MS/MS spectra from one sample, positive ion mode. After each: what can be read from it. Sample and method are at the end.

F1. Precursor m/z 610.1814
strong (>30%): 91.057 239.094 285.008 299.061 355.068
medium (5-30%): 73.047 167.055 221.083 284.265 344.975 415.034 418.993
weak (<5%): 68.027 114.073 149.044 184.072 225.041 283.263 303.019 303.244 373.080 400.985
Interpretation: Reads as siloxane background ion. It comes off at 1618 s.

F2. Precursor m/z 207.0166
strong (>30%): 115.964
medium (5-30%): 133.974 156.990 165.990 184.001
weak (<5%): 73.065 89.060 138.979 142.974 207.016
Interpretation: Reads as inorganic or metal-containing ion. It comes off at 1618 s.

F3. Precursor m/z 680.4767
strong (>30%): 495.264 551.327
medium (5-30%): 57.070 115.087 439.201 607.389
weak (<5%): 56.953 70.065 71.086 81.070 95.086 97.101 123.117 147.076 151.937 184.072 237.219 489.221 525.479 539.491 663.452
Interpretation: [M+NH4]+ of C42H63O4P; best candidate, uncertain: Tris(2,4-di-tert-butylphenyl)phosphate, CC(C)(C)c1ccc(OP(=O)(Oc2ccc(C(C)(C)C)cc2C(C)(C)C)Oc2ccc(C(C)(C)C)cc2C(C)(C)C)c(C(C)(C)C)c1. Class: Organic phosphoric acids and derivatives. It comes off at 1619 s.
Peak formulas, by exact mass: 57.070 C4H9+ | 495.264 C30H40O4P+ | 551.327 C34H48O4P+ | 607.389 C38H56O4P+ (loss of C4H11N)
Candidates for C42H63O4P [M+NH4]+, with the chance of each: Tris(2,4-di-tert-butylphenyl)phosphate, CC(C)(C)c1ccc(OP(=O)(Oc2ccc(C(C)(C)C)cc2C(C)(C)C)Oc2ccc(C(C)(C)C)cc2C(C)(C)C)c(C(C)(C)C)c1, p=0.62 | none of these, p=0.38

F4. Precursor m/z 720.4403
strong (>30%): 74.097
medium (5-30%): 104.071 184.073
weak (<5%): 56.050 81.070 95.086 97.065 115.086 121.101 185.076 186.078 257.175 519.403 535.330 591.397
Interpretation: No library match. Formula: undetermined. Fragments with one fitting formula: 104.071 C4H10NO2+, 74.097 C4H12N+. It comes off at 1620 s.

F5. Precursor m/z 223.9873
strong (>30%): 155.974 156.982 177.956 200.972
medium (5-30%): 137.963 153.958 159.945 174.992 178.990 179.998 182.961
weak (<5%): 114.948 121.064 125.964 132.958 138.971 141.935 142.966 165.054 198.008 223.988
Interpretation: Reads as inorganic or metal-containing ion. It comes off at 1620 s.

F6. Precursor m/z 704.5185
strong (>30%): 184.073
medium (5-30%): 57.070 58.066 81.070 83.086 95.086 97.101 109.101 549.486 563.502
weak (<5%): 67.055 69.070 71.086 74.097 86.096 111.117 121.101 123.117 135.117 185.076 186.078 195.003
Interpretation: Composition C38H75NO8P+; not identified further. A better scan would help confirm this. It comes off at 1621 s.
Peak formulas, by exact mass: 57.070 C4H9+ | 58.066 C3H8N+ | 69.070 C5H9+ | 71.086 C5H11+ | 74.097 C4H12N+ | 81.070 C6H9+ | 83.086 C6H11+ | 86.096 C5H12N+ | 95.086 C7H11+ | 97.101 C7H13+ | 109.101 C8H13+ | 111.117 C8H15+ | 184.073 C5H15NO4P+ | 549.486 C35H65O4+ | 563.502 C36H67O4+

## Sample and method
Source: Polaribacter dokdonensis
Acquired on: Q Exactive Plus
Preparation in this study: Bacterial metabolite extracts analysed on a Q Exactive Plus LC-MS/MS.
Sample metadata: material: bacterial metabolite extract; setting: Wadden Sea isolate
Study: microbeMASST submission MPI Bremen
Tags: Bacteria, Metabolite extract
MassIVE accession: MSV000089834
